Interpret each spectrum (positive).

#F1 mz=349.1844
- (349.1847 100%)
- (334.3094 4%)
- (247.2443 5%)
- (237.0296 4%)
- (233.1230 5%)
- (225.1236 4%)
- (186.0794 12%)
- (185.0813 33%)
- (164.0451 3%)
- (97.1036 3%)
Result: Tentative composition C14H30NaO8+. This ion alone may not settle the call. tR 134 s.

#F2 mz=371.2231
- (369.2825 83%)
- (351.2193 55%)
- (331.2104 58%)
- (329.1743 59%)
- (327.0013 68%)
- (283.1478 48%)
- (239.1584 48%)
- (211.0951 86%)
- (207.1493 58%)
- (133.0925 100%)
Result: Tentative composition C16H35O9+. This scan alone may not settle the call. Much of the strong signal is not assigned to this ion. tR 145 s.

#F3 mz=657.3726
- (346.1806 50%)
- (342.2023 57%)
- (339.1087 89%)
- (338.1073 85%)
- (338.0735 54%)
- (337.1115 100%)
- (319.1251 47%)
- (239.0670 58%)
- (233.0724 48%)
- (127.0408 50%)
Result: Tentative composition C28H58NaO15+. This ion alone may not settle the call. tR 180 s.

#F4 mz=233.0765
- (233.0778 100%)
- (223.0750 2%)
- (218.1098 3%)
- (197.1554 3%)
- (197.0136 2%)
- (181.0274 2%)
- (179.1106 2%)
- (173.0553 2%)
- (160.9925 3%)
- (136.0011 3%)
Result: Tentative composition C11H14NaO4+. This ion alone may not settle the call. tR 183 s.

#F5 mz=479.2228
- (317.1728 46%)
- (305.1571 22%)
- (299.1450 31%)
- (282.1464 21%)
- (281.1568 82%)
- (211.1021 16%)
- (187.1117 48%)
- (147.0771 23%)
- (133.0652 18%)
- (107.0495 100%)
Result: C25H35O9+; most likely C25H34O9 as [M+H]+. No structure assigned. This scan alone may not settle the call. Estimated probability 0.85. tR 189 s.
Structure candidates for C25H34O9 [M+H]+, most likely first: 26% OCC1OC(OC(CCc2ccc(O)cc2)CC(O)CCc2ccc(O)cc2)C(O)C(O)C1O; 3% OCC1OC(OC(CCc2ccc(O)cc2)C(O)CCCc2ccc(O)cc2)C(O)C(O)C1O; 71% not listed
Peak formulas, by exact mass: 107.0495: C7H7O+; 133.0652: C9H9O+; 187.1117: C13H15O+; 299.1450: C22H19O+; 305.1571: C14H25O7+; 317.1728: C19H25O4+

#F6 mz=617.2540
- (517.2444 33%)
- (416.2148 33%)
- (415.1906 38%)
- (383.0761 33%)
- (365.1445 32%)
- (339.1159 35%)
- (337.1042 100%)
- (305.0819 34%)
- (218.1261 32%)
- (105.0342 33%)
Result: Ranked ion formulas (unconfirmed): C30H42NaO12+ (score 0.13, explains 100%). tR 215 s.

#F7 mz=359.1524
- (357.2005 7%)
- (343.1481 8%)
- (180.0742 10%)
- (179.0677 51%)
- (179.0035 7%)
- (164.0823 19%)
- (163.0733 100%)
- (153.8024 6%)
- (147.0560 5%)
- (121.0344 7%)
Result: Tentative composition C20H23O6+. This scan alone may not settle the call. Much of the strong signal is not assigned to this ion. tR 315 s.

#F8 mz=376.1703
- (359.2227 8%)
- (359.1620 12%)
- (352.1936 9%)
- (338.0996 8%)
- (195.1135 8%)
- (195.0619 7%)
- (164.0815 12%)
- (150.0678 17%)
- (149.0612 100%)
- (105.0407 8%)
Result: Tentative composition C20H26NO6+. This ion alone may not settle the call. Estimated probability 0.53. tR 328 s.
Peak formulas, by exact mass: 149.0612: C9H9O2+

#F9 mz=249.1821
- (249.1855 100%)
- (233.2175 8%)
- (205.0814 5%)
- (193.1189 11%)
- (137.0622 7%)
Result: Tentative composition C16H25O2+. This scan alone may not settle the call. tR 355 s.

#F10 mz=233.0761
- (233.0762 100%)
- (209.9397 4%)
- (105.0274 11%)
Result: Composition C11H14NaO4+; not identified further. This ion alone may not settle the call. tR 375 s.

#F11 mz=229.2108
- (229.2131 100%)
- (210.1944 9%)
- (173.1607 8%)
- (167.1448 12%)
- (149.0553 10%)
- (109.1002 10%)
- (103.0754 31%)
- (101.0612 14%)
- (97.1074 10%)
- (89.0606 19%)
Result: Unassigned. tR 416 s.

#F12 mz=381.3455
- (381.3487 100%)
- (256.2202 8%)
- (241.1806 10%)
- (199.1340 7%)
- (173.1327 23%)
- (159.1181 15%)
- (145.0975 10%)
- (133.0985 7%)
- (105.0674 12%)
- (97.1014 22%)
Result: Tentative composition C28H45+. This scan alone may not settle the call. tR 488 s.

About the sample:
Source given for the study: environmental samples
Instrument: maXis
Material: soil swab near human cadaver
Treatment: cadaver decomposition
Setting: temperate forest facility
Method: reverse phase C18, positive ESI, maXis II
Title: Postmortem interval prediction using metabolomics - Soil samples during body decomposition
